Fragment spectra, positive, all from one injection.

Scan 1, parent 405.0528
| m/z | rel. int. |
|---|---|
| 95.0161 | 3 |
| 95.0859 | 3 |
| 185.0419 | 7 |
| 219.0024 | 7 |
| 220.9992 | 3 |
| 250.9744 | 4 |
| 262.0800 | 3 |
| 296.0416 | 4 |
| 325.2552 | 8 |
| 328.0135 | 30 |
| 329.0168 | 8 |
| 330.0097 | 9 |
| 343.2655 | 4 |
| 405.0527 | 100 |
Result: Low-mass fragments fit 95.0859 C7H11+. Elutes at 280 s.

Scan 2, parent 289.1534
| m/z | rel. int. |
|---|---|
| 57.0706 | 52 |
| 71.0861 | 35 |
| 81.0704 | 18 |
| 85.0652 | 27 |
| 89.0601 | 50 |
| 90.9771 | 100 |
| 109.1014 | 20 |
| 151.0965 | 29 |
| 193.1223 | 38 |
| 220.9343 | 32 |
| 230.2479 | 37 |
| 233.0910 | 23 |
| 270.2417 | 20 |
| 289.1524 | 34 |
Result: Composition C12H27NaO4P+; not identified further. Another ion of the same compound would help confirm this. Elutes at 315 s.

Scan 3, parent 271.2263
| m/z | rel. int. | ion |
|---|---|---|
| 57.0706 | 46 | C4H9+ |
| 67.0549 | 37 | C5H7+ |
| 69.0705 | 84 | C5H9+ |
| 81.0704 | 62 | C6H9+ |
| 83.0860 | 62 | C6H11+ |
| 95.0859 | 81 | C7H11+ |
| 97.1015 | 59 | C7H13+ |
| 109.1014 | 47 | C8H13+ |
| 121.1012 | 44 | C9H13+ |
| 133.1010 | 37 | C10H13+ |
| 135.1167 | 41 | C10H15+ |
| 173.0959 | 37 |  |
| 217.1949 | 58 | C16H25+ (3 H2O lost) |
| 254.1119 | 100 |  |
Result: Composition C16H31O3+; not identified further. Confidence 0.97. Elutes at 299 s.

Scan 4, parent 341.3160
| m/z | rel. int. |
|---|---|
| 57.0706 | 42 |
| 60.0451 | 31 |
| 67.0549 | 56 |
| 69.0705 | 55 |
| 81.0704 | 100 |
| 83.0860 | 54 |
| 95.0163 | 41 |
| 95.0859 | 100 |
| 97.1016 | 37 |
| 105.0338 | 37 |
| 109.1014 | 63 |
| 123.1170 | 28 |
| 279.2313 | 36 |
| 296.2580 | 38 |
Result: Low-mass fragments fit 123.1170 C9H15+, 109.1014 C8H13+, 97.1016 C7H13+, 95.0859 C7H11+, 83.0860 C6H11+, 81.0704 C6H9+, 69.0705 C5H9+. Formula candidates: C20H41N2O2+, score 0.37. Elutes at 318 s.

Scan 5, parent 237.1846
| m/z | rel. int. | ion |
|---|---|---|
| 57.0706 | 100 | C4H9+ |
| 71.0861 | 59 | C5H11+ |
| 81.0704 | 62 | C6H9+ |
| 85.0653 | 61 | C5H9O+ |
| 93.0703 | 40 | C7H9+ |
| 95.0859 | 75 | C7H11+ |
| 99.0808 | 52 | C6H11O+ |
| 107.0857 | 45 | C8H11+ |
| 109.1014 | 54 | C8H13+ |
| 119.0856 | 38 | C9H11+ |
| 121.1012 | 65 | C9H13+ |
| 161.1322 | 41 | C12H17+ (C3H8O2 lost) |
| 198.1851 | 41 |  |
| 237.1845 | 84 | C15H25O2+ precursor |
Result: Ion C15H25O2+, likely [M+H]+ of C15H24O2; structure open. Confidence 0.84. Elutes at 284 s.

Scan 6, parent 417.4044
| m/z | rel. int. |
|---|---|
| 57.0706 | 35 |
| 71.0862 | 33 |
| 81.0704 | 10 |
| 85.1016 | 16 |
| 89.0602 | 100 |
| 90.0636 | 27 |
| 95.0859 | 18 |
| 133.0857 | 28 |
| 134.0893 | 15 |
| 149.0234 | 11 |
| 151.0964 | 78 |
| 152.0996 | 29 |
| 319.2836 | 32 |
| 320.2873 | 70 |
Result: Low-mass fragments fit 133.0857 C6H13O3+, 95.0859 C7H11+, 89.0602 C4H9O2+, 85.1016 C6H13+, 81.0704 C6H9+. Elutes at 337 s.

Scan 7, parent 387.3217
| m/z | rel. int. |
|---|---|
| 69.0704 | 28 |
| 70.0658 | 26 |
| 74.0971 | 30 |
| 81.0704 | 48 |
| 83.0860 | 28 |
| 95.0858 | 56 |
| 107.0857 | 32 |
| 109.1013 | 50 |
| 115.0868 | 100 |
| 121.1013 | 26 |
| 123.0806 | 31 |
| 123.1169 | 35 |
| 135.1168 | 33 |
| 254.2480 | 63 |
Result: Formula candidates: C21H43N2O4+, score 0.89. If right, neutral C21H42N2O4, [M+H]+. Assuming C21H43N2O4+: fragments: 254.2480 C16H32NO+, 135.1168 C10H15+, 123.1169 C9H15+, 123.0806 C8H11O+, 121.1013 C9H13+, 115.0868 C5H11N2O+, 109.1013 C8H13+, 107.0857 C8H11+, 95.0858 C7H11+, 83.0860 C6H11+, 81.0704 C6H9+, 74.0971 C4H12N+, 70.0658 C4H8N+, 69.0704 C5H9+. Elutes at 278 s.

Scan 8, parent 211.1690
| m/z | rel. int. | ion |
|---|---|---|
| 55.0550 | 42 | C4H7+ |
| 57.0706 | 53 | C4H9+ |
| 69.0705 | 57 | C5H9+ |
| 71.0861 | 39 | C5H11+ |
| 81.0704 | 56 | C6H9+ |
| 83.0860 | 51 | C6H11+ |
| 85.0652 | 34 | C5H9O+ |
| 91.0547 | 97 | C7H7+ |
| 95.0859 | 92 | C7H11+ |
| 97.1015 | 49 | C7H13+ |
| 99.0444 | 100 | C5H7O2+ |
| 109.1014 | 87 | C8H13+ |
| 123.1168 | 42 | C9H15+ (C4H8O2 lost) |
| 211.1689 | 79 | C13H23O2+ precursor |
Result: Ion C13H23O2+, likely [M+H]+ of C13H22O2; structure open. Confidence 0.72. Elutes at 306 s.

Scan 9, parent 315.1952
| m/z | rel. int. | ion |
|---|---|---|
| 57.0706 | 6 | C4H9+ |
| 67.0548 | 11 | C5H7+ |
| 81.0704 | 14 | C6H9+ |
| 95.0859 | 14 | C7H11+ |
| 109.1014 | 8 | C8H13+ |
| 113.0599 | 9 | C6H9O2+ |
| 131.0702 | 6 | C6H11O3+ |
| 149.0596 | 6 | C9H9O2+ |
| 187.1115 | 100 | C13H15O+ |
| 188.1149 | 17 |  |
| 199.1114 | 7 | C14H15O+ |
| 227.1424 | 6 |  |
| 269.1893 | 5 |  |
| 315.1949 | 55 | C20H27O3+ precursor |
Result: Ion C20H27O3+, likely [M+H]+ of C20H26O3; structure open. A better scan would help confirm this. Confidence 0.78. Elutes at 310 s.
Possible structures for C20H26O3 [M+H]+ (probability): 0.35 CC(C)c1ccc2c(c1)C(=O)CC1C(C)(C(=O)O)CCCC21C; 0.14 CC(C)c1ccc2c(c1)C(=O)CC1C(C)(OC=O)CCCC21C; 0.06 CC(C)c1ccc2c(c1)C(=O)CC1C(C)(C)CCCC21C(=O)O; 0.05 CC(C)c1cc2c(cc1O)C1(C)CCCC3(C)C(=O)OC(C2)C31; 0.03 CC(C)c1c(O)ccc2c1C=CC1C(C)(C(=O)O)CCCC21C; 0.37 none of these

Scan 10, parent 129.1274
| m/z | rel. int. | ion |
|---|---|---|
| 55.0550 | 18 | C4H7+ (C4H10O lost) |
| 57.0706 | 23 | C4H9+ (C4H8O lost) |
| 59.0498 | 7 | C3H7O+ (C5H10 lost) |
| 69.0705 | 100 | C5H9+ (C3H8O lost) |
| 70.0738 | 6 |  |
| 71.0861 | 10 | C5H11+ (C3H6O lost) |
| 73.0654 | 33 | C4H9O+ (C4H8 lost) |
| 83.0860 | 6 | C6H11+ (C2H6O lost) |
| 84.0448 | 7 |  |
| 84.0812 | 5 |  |
| 87.0044 | 44 |  |
| 96.0097 | 7 |  |
| 111.1170 | 23 | C8H15+ (H2O lost) |
| 113.9638 | 31 |  |
Result: Ion C8H17O+, likely [M+H]+ of C8H16O; structure open. Confidence 0.75. Elutes at 276 s.

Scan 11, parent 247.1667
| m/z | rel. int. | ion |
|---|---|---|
| 57.0706 | 11 | C4H9+ |
| 71.0861 | 12 | C5H11+ |
| 85.1017 | 9 | C6H13+ |
| 124.0870 | 100 | C6H10N3+ |
| 125.0903 | 6 |  |
| 148.0867 | 5 | C8H10N3+ (C4H9N3 lost) |
| 247.1680 | 4 | C12H19N6+ precursor |
Result: Best ion formula, uncertain: C12H19N6+. The call may need more than this one scan. Confidence 0.56. Elutes at 306 s.

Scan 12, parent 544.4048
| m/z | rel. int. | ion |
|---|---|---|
| 57.0707 | 16 | C4H9+ |
| 69.0705 | 5 | C5H9+ |
| 71.0863 | 17 | C5H11+ |
| 73.0654 | 6 | C4H9O+ |
| 89.0602 | 100 | C4H9O2+ |
| 90.0636 | 10 |  |
| 99.0444 | 5 | C5H7O2+ |
| 123.0808 | 11 | C8H11O+ |
| 133.0858 | 51 | C6H13O3+ |
| 134.0893 | 8 |  |
| 177.1125 | 8 | C8H17O4+ |
| 325.8363 | 6 |  |
| 328.2050 | 9 |  |
| 340.1580 | 9 |  |
Result: Tentatively CCCCCCCCOCCOCCOCCOCCOCCOCCOCCOCCOCCO (C26H54O10, [M+NH4]+). Likely class: Organooxygen compounds. Confidence 0.53. Elutes at 283 s.
Possible structures for C26H54O10 [M+NH4]+ (probability): 0.53 CCCCCCCCOCCOCCOCCOCCOCCOCCOCCOCCOCCO; 0.07 CCCCC(CC)COCCOCCOCCOCCOCCOCCOCCOCCOCCO; 0.40 none of these

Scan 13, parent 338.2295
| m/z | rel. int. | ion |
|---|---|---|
| 57.0706 | 46 | C4H9+ |
| 60.0451 | 73 | C2H6NO+ |
| 69.0705 | 38 | C5H9+ |
| 71.0861 | 28 | C5H11+ |
| 81.0704 | 40 | C6H9+ |
| 83.0860 | 36 | C6H11+ |
| 95.0859 | 43 | C7H11+ |
| 97.1015 | 33 | C7H13+ |
| 109.1013 | 39 | C8H13+ |
| 116.0708 | 31 | C5H10NO2+ |
| 206.1152 | 32 | C10H17NNaO2+ |
| 207.1185 | 50 |  |
| 303.2314 | 31 |  |
| 338.2292 | 100 | C17H33NNaO4+ precursor |
Result: Best ion formula, uncertain: C17H33NNaO4+. Another ion of the same compound would help confirm this. Confidence 0.89. Elutes at 322 s.

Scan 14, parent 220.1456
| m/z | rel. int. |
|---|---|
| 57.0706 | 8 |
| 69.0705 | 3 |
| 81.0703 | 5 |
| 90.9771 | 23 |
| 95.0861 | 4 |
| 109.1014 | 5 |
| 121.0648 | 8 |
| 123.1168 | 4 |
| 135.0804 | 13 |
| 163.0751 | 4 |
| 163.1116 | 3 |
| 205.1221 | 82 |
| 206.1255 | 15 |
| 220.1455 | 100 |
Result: Low-mass fragments fit 135.0804 C9H11O+, 121.0648 C8H9O+, 109.1014 C8H13+, 95.0861 C7H11+, 81.0703 C6H9+. Elutes at 309 s.

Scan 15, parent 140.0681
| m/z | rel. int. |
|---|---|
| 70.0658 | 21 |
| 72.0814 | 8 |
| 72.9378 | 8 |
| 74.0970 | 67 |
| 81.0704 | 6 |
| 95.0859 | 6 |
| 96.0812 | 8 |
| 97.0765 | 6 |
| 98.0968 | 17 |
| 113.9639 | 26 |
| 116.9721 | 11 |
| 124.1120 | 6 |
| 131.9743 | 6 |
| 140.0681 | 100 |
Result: Low-mass fragments fit 72.0814 C4H10N+, 70.0658 C4H8N+. Elutes at 296 s.

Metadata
MS platform: Q Exactive
Study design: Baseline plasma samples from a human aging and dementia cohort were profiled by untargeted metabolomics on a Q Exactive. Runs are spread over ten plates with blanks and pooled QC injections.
Sample metadata: run type: blank
Title: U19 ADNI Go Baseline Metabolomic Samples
